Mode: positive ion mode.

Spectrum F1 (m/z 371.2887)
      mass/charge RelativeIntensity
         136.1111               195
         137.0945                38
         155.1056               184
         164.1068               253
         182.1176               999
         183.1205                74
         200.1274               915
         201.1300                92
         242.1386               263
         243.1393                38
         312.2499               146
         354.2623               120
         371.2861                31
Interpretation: By mass alone: 155.1056 C9H15O2+, 136.1111 C9H14N+. Elutes at 8.6 min.

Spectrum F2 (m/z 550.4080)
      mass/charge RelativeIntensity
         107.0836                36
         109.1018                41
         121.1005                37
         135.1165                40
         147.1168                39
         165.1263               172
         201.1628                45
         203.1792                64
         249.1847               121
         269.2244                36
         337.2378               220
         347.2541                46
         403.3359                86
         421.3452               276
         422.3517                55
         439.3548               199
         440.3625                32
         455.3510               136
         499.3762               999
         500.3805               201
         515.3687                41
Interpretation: Likely formula C32H52O6 ([M+NH4]+, ion C32H56NO6+). Elutes at 8.7 min.

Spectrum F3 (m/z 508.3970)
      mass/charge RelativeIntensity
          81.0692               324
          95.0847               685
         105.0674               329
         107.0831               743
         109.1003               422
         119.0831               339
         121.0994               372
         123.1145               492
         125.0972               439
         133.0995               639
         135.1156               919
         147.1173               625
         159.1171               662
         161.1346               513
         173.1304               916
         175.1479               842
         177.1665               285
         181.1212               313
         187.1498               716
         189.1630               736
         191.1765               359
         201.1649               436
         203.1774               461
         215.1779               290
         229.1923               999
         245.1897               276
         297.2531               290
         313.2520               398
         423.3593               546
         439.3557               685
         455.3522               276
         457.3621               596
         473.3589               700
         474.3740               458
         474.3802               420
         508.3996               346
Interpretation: Likely formula C30H50O5 ([M+NH4]+, ion C30H54NO5+). Elutes at 8.7 min.

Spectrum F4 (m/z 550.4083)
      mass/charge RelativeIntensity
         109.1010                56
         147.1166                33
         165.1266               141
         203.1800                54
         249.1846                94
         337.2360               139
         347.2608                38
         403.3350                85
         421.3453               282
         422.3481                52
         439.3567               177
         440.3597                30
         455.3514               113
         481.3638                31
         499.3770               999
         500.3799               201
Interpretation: Likely formula C32H52O6 ([M+NH4]+, ion C32H56NO6+). Elutes at 8.7 min.

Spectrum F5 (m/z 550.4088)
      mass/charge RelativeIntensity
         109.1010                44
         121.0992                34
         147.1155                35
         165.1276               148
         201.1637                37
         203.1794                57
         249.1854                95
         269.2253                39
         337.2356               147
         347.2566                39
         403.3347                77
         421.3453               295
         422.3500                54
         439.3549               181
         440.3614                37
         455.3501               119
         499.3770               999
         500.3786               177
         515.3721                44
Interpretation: Likely formula C32H52O6 ([M+NH4]+, ion C32H56NO6+). Elutes at 8.7 min.

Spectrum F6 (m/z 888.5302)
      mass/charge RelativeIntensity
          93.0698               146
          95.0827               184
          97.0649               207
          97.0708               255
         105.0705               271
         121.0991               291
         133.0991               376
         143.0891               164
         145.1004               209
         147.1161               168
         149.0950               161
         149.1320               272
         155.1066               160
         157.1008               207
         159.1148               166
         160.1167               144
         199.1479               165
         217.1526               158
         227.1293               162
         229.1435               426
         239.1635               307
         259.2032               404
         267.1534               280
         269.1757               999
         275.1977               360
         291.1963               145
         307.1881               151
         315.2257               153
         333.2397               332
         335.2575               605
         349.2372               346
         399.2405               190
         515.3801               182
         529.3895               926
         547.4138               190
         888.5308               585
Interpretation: By mass alone: 159.1148 C12H15+, 157.1008 C12H13+, 149.0950 C10H13O+, 145.1004 C11H13+, 97.0649 C6H9O+, 93.0698 C7H9+. Elutes at 8.7 min.

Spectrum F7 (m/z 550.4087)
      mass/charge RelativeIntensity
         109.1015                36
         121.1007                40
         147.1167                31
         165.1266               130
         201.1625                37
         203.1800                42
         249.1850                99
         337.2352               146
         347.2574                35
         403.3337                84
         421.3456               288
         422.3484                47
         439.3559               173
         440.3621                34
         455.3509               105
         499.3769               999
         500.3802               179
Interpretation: Likely formula C32H52O6 ([M+NH4]+, ion C32H56NO6+). Elutes at 8.7 min.

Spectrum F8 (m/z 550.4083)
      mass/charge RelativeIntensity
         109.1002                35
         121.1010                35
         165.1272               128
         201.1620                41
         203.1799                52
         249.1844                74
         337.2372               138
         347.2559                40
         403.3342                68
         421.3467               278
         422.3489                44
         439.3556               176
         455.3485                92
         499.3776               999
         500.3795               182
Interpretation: Likely formula C32H52O6 ([M+NH4]+, ion C32H56NO6+). Elutes at 8.7 min.

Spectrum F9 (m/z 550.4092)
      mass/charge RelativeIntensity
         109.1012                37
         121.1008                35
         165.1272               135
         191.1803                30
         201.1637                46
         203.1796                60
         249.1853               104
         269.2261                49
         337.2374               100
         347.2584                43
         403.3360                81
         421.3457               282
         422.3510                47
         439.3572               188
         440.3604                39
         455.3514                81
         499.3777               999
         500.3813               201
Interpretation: The ion is C32H56NO6+. A better scan would help confirm this. Elutes at 8.8 min.

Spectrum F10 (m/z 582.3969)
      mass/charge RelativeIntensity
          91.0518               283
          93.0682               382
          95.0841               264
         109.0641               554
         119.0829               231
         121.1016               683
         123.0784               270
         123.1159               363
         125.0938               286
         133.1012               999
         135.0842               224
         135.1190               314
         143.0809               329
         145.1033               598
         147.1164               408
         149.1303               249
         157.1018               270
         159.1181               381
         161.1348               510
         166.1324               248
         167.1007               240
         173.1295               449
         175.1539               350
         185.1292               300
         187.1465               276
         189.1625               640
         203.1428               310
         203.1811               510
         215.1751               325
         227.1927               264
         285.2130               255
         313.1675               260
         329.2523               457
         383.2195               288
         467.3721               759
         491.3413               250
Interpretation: Ion formula probably C32H56NO8+. Elutes at 8.8 min.

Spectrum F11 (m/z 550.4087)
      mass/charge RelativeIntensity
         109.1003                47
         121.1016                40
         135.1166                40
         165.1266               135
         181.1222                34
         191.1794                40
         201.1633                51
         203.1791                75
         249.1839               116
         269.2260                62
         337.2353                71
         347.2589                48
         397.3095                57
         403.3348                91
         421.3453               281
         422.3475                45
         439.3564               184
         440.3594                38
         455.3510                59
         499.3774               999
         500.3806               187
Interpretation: Likely formula C32H52O6 ([M+NH4]+, ion C32H56NO6+). Elutes at 8.8 min.

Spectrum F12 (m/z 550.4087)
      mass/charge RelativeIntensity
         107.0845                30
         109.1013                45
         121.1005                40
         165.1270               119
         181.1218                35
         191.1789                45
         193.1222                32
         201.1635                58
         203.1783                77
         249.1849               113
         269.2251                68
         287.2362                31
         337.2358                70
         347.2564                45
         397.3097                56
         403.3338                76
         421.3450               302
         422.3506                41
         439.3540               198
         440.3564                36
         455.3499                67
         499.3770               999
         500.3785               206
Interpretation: Likely formula C32H52O6 ([M+NH4]+, ion C32H56NO6+). Elutes at 8.8 min.

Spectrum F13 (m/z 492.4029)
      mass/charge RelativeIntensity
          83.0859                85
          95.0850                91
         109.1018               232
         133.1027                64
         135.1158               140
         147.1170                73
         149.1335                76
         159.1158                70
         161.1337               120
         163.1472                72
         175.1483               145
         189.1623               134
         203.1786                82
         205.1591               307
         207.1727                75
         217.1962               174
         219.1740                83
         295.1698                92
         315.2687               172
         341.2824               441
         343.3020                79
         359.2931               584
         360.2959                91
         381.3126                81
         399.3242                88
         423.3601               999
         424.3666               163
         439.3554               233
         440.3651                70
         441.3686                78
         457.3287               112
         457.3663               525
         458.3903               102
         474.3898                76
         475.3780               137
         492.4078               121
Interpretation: Candidate ion formulas, none certain: C30H54NO4+ (47% of fragment height). If right, neutral C30H53NO4, [M+H]+. Under C30H54NO4+: assigned ions: 474.3898 C30H52NO3+, 457.3663 C30H49O3+, 439.3554 C30H47O2+, 399.3242 C27H43O2+, 381.3126 C27H41O+, 359.2931 C24H39O2+, 207.1727 C14H23O+, 203.1786 C15H23+, 189.1623 C14H21+, 163.1472 C12H19+, 159.1158 C12H15+, 95.0850 C7H11+. Elutes at 8.8 min.

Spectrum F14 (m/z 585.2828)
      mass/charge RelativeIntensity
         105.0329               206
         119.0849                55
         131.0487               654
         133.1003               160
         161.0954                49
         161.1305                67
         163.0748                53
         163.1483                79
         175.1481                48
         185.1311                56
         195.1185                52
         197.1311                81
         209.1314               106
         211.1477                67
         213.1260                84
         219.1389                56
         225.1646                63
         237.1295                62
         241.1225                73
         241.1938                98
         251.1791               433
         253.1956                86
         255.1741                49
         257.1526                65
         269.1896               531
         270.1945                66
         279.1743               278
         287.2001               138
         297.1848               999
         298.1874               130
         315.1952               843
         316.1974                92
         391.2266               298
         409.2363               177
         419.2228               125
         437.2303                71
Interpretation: The ion is C36H41O7+. This ion alone may not settle the call. Elutes at 8.8 min.

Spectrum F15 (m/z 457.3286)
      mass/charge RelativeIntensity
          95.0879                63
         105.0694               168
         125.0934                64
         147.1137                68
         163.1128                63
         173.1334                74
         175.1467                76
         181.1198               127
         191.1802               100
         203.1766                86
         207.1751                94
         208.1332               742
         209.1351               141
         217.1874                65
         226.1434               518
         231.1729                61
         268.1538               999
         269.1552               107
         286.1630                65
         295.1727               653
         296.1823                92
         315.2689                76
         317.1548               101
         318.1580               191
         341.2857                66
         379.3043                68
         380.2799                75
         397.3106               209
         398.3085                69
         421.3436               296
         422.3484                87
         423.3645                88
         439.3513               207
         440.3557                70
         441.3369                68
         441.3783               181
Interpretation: Ion formula probably C29H45O4+. A better scan would help confirm this. Some main peaks are unassigned, so the spectrum may be mixed. Elutes at 8.9 min.

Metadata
Sample origin: Euphorbia lagascae
Instrument: maXis
Run details: method: LC-MS/MS reverse phase C18, ESI positive, qTOF maXis II; extract: ethyl acetate then acetonitrile; material: whole plant, pooled specimens; setting: botanical garden greenhouse
Study: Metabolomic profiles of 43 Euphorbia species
Tags: Euphorbia, LC-MS
MassIVE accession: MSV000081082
